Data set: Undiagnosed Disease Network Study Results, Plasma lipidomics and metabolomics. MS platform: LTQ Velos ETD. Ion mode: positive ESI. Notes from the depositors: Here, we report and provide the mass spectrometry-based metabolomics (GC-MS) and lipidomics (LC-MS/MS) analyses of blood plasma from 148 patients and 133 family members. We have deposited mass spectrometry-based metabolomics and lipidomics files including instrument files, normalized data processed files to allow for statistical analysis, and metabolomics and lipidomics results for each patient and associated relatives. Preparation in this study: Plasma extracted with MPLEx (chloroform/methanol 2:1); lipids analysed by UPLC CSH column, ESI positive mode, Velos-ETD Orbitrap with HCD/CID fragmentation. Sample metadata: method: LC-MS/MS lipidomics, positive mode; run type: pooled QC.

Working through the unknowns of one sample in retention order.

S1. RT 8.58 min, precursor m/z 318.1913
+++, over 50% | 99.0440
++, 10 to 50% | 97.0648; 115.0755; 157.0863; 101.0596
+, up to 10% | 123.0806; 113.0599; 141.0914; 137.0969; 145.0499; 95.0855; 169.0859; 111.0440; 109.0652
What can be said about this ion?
Ion C15H28NO6+, likely [M+NH4]+ of C15H24O6; structure open. Confidence 0.87.
Annotated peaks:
m/z 169.0859 C9H13O3+
m/z 157.0863 C8H13O3+
m/z 145.0499 C6H9O4+
m/z 141.0914 C8H13O2+
m/z 137.0969 C9H13O+
m/z 123.0806 C8H11O+
m/z 115.0755 C6H11O2+
m/z 113.0599 C6H9O2+
m/z 111.0440 C6H7O2+
m/z 109.0652 C7H9O+
m/z 101.0596 C5H9O2+
m/z 99.0440 C5H7O2+
m/z 97.0648 C6H9O+
m/z 95.0855 C7H11+
Possible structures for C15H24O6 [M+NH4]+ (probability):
11% CC=COC1C(C2COC(C)(C)O2)OC2OC(C)(C)OC21
89% something else

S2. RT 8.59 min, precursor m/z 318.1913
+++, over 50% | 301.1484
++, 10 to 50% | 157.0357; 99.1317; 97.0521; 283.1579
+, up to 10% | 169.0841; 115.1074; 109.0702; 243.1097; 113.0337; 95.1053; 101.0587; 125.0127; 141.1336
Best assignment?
The ion is C15H28NO6+. This scan alone may not settle the call.

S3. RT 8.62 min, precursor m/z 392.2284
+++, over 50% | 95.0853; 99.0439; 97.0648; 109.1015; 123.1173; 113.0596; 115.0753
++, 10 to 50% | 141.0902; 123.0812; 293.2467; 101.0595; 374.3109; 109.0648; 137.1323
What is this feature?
Tentative formulas, best first: C18H34NO8+ (70% of fragment height). Top candidate: [M+NH4]+ of C18H30O8. Under C18H34NO8+: assigned ions: 141.0902 C8H13O2+, 137.1323 C10H17+, 123.1173 C9H15+, 123.0812 C8H11O+, 115.0753 C6H11O2+, 113.0596 C6H9O2+, 109.1015 C8H13+, 109.0648 C7H9O+, 101.0595 C5H9O2+, 99.0439 C5H7O2+, 97.0648 C6H9O+, 95.0853 C7H11+. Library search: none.

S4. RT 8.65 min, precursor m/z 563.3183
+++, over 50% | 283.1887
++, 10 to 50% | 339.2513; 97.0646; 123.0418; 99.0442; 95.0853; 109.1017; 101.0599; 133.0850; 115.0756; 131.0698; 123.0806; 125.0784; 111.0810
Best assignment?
Low-mass fragments fit 123.0806 C8H11O+, 115.0756 C6H11O2+, 111.0810 C7H11O+, 109.1017 C8H13+, 101.0599 C5H9O2+, 99.0442 C5H7O2+, 95.0853 C7H11+. Tentative formulas, best first: C29H48NaO9+ (79% of fragment height). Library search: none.

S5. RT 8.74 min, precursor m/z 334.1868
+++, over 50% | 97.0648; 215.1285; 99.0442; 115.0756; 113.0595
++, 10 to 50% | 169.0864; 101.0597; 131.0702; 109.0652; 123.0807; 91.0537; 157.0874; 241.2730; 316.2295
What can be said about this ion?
Ion C15H28NO7+, likely [M+NH4]+ of C15H24O7; structure open. This scan alone may not settle the call. Confidence 0.75.
Annotated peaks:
m/z 215.1285 C11H19O4+
m/z 169.0864 C9H13O3+
m/z 131.0702 C6H11O3+
m/z 123.0807 C8H11O+
m/z 115.0756 C6H11O2+
m/z 113.0595 C6H9O2+
m/z 109.0652 C7H9O+
m/z 101.0597 C5H9O2+
m/z 99.0442 C5H7O2+
m/z 97.0648 C6H9O+
m/z 91.0537 C7H7+

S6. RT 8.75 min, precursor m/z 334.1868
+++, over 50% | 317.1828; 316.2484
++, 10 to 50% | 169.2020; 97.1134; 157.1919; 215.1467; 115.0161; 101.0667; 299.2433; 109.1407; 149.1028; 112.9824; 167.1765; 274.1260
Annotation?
The ion is C15H28NO7+. This scan alone may not settle the call.

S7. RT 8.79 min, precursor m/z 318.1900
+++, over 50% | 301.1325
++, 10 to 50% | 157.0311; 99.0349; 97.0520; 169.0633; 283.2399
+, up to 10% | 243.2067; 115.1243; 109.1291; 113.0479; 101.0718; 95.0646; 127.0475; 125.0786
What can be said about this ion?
The ion is C15H28NO6+. This scan alone may not settle the call. Much of the strong signal is not assigned to this ion.

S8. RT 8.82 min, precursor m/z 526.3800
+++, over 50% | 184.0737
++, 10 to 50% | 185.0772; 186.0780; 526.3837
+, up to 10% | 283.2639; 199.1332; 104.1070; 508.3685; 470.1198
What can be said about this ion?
Ion formula probably C26H55NO7P+. What was isolated is the M+2 isotope of that ion. Confidence 0.68.

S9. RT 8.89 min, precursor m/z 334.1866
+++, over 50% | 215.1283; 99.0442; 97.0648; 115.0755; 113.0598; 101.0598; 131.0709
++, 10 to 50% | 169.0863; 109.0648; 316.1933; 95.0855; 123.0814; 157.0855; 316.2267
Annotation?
Ion C15H28NO7+, likely [M+NH4]+ of C15H24O7; structure open. This scan alone may not settle the call. Confidence 0.74.
Annotated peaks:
m/z 215.1283 C11H19O4+
m/z 169.0863 C9H13O3+
m/z 157.0855 C8H13O3+
m/z 131.0709 C6H11O3+
m/z 123.0814 C8H11O+
m/z 115.0755 C6H11O2+
m/z 113.0598 C6H9O2+
m/z 109.0648 C7H9O+
m/z 101.0598 C5H9O2+
m/z 99.0442 C5H7O2+
m/z 97.0648 C6H9O+
m/z 95.0855 C7H11+

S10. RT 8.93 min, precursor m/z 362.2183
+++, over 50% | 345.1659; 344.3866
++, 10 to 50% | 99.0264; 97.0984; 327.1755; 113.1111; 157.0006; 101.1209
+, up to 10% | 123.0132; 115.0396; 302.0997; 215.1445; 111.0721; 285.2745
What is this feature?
The ion is C17H32NO7+. This scan alone may not settle the call.

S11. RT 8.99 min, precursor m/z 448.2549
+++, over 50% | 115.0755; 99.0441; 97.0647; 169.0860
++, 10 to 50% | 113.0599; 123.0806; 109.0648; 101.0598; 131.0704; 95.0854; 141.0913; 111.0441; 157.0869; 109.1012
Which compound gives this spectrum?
Ion formula probably C21H38NO9+. Confidence 0.59.
Annotated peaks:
m/z 169.0860 C9H13O3+
m/z 157.0869 C8H13O3+
m/z 141.0913 C8H13O2+
m/z 131.0704 C6H11O3+
m/z 123.0806 C8H11O+
m/z 115.0755 C6H11O2+
m/z 113.0599 C6H9O2+
m/z 111.0441 C6H7O2+
m/z 109.1012 C8H13+
m/z 109.0648 C7H9O+
m/z 101.0598 C5H9O2+
m/z 99.0441 C5H7O2+
m/z 97.0647 C6H9O+
m/z 95.0854 C7H11+

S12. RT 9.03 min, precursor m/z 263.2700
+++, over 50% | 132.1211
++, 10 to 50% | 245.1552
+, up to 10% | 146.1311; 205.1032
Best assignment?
Ion formula probably C14H35N2O2+. This scan alone may not settle the call. Much of the strong signal is not assigned to this ion.

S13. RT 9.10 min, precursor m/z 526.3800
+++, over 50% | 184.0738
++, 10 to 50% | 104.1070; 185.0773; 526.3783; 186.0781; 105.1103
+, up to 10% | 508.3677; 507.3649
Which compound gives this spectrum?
Ion formula probably C26H55NO7P+. Likely class: Glycerophospholipids. What was isolated is the M+2 isotope of that ion. Confidence 0.88.

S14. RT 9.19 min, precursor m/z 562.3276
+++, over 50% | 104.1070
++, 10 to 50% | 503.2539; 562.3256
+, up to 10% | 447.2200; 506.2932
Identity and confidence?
A weak lead: LPC 18:0, C26H54NO7P, [M+K]+. Confidence 0.55.
Annotated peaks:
m/z 562.3256 C26H54KNO7P+ (precursor)
m/z 503.2539 C23H45KO7P+
m/z 104.1070 C5H14NO+

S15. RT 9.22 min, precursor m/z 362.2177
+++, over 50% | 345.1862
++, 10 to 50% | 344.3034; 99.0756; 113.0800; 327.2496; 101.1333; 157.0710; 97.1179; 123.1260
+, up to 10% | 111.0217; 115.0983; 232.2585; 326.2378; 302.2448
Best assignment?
The ion is C17H32NO7+. This scan alone may not settle the call.

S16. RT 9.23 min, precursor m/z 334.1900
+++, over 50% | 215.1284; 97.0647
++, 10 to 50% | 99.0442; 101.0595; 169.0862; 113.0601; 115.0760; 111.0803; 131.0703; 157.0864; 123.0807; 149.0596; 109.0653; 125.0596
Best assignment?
Low-mass fragments fit 157.0864 C8H13O3+, 123.0807 C8H11O+, 115.0760 C6H11O2+, 113.0601 C6H9O2+, 109.0653 C7H9O+, 99.0442 C5H7O2+. Formula: undetermined. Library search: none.

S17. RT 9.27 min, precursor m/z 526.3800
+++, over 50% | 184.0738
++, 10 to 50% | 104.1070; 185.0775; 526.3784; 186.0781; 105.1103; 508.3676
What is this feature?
Ion formula probably C26H55NO7P+. What was isolated is the M+2 isotope of that ion. Confidence 0.85.

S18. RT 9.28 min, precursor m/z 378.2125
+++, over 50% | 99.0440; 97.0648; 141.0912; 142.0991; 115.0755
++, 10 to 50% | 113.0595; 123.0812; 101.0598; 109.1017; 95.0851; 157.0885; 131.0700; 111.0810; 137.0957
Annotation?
Ion formula probably C17H32NO8+. The call may need more than this one scan. Confidence 0.60.
Annotated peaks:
m/z 157.0885 C11H11N+•
m/z 141.0912 C8H13O2+
m/z 137.0957 C9H13O+
m/z 131.0700 C6H11O3+
m/z 123.0812 C8H11O+
m/z 115.0755 C6H11O2+
m/z 113.0595 C6H9O2+
m/z 111.0810 C7H11O+
m/z 109.1017 C8H13+
m/z 101.0598 C5H9O2+
m/z 99.0440 C5H7O2+
m/z 97.0648 C6H9O+
m/z 95.0851 C7H11+

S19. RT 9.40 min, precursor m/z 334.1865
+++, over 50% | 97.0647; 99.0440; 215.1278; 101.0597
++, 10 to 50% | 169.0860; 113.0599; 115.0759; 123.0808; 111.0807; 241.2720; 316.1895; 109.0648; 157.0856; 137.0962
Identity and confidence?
Ion formula probably C15H28NO7+. The call may need more than this one scan. Confidence 0.70.
Annotated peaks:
m/z 215.1278 C11H19O4+
m/z 169.0860 C9H13O3+
m/z 157.0856 C8H13O3+
m/z 137.0962 C9H13O+
m/z 123.0808 C8H11O+
m/z 115.0759 C6H11O2+
m/z 113.0599 C6H9O2+
m/z 111.0807 C7H11O+
m/z 109.0648 C7H9O+
m/z 101.0597 C5H9O2+
m/z 99.0440 C5H7O2+
m/z 97.0647 C6H9O+

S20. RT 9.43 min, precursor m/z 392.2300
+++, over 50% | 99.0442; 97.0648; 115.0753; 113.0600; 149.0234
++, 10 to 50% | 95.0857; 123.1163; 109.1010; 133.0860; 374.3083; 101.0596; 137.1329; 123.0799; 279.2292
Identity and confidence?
Low-mass fragments fit 137.1329 C10H17+, 123.1163 C9H15+, 113.0600 C6H9O2+, 109.1010 C8H13+, 99.0442 C5H7O2+, 95.0857 C7H11+. Formula: undetermined. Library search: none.

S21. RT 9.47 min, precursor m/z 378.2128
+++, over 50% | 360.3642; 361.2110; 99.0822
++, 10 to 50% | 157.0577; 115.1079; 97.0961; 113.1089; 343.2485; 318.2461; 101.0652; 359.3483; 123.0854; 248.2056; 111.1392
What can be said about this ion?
Formula: undetermined. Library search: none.

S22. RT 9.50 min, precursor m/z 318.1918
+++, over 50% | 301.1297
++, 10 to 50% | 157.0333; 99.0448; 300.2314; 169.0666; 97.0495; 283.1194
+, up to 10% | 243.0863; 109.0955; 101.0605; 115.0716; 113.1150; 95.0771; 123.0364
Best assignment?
The ion is C15H28NO6+. This scan alone may not settle the call. Much of the strong signal is not assigned to this ion.

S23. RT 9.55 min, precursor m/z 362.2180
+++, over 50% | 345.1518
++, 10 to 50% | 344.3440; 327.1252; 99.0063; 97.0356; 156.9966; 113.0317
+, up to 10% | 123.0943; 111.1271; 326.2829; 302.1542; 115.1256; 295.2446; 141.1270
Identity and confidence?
The ion is C17H32NO7+. This scan alone may not settle the call.

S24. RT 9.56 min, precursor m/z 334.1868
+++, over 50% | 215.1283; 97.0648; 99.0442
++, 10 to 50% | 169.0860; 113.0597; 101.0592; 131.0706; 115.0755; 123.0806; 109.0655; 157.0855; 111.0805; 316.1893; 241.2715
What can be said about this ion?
Tentative formulas, best first: C15H28NO7+ (82% of fragment height). Under C15H28NO7+: peaks explained: 215.1283 C11H19O4+, 169.0860 C9H13O3+, 157.0855 C8H13O3+, 131.0706 C6H11O3+, 123.0806 C8H11O+, 115.0755 C6H11O2+, 113.0597 C6H9O2+, 111.0805 C7H11O+, 109.0655 C7H9O+, 101.0592 C5H9O2+, 99.0442 C5H7O2+, 97.0648 C6H9O+. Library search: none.

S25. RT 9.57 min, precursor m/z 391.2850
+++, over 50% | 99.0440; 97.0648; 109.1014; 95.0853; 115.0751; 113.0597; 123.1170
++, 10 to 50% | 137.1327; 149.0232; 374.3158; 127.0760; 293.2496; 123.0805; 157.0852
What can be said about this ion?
Ion formula probably C24H39O4+. Confidence 0.77.
Annotated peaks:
m/z 157.0852 C8H13O3+
m/z 149.0232 C8H5O3+
m/z 137.1327 C10H17+
m/z 127.0760 C7H11O2+
m/z 123.1170 C9H15+
m/z 123.0805 C8H11O+
m/z 115.0751 C6H11O2+
m/z 113.0597 C6H9O2+
m/z 109.1014 C8H13+
m/z 99.0440 C5H7O2+
m/z 97.0648 C6H9O+
m/z 95.0853 C7H11+

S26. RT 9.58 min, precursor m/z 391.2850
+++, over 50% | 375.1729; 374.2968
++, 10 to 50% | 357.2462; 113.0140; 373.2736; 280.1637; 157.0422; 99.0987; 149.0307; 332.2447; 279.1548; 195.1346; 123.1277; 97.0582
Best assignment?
Ion formula probably C24H39O4+.

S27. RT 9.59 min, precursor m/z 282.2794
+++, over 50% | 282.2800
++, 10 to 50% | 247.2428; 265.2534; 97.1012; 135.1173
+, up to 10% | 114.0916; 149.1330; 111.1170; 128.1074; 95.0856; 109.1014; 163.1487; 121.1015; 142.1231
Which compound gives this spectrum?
A weak lead: FA 18:1 amide, C18H35NO, [M+H]+. Confidence 0.50.
Annotated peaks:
m/z 282.2800 C18H36NO+ (precursor)
m/z 265.2534 C18H33O+
m/z 247.2428 C18H31+
m/z 149.1330 C11H17+
m/z 142.1231 C8H16NO+
m/z 135.1173 C10H15+
m/z 128.1074 C7H14NO+
m/z 121.1015 C9H13+
m/z 114.0916 C6H12NO+
m/z 111.1170 C8H15+
m/z 109.1014 C8H13+
m/z 97.1012 C7H13+
m/z 95.0856 C7H11+

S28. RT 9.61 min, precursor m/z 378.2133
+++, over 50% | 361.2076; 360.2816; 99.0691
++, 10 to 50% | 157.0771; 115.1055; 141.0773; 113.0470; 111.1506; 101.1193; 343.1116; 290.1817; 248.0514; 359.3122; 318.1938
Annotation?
Ion formula probably C17H32NO8+. This scan alone may not settle the call.

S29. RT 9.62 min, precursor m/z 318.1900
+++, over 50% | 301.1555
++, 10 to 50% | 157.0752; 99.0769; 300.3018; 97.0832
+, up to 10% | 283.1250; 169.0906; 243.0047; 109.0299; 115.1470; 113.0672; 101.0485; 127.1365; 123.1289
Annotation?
The ion is C15H28NO6+. This scan alone may not settle the call. Much of the strong signal is not assigned to this ion.
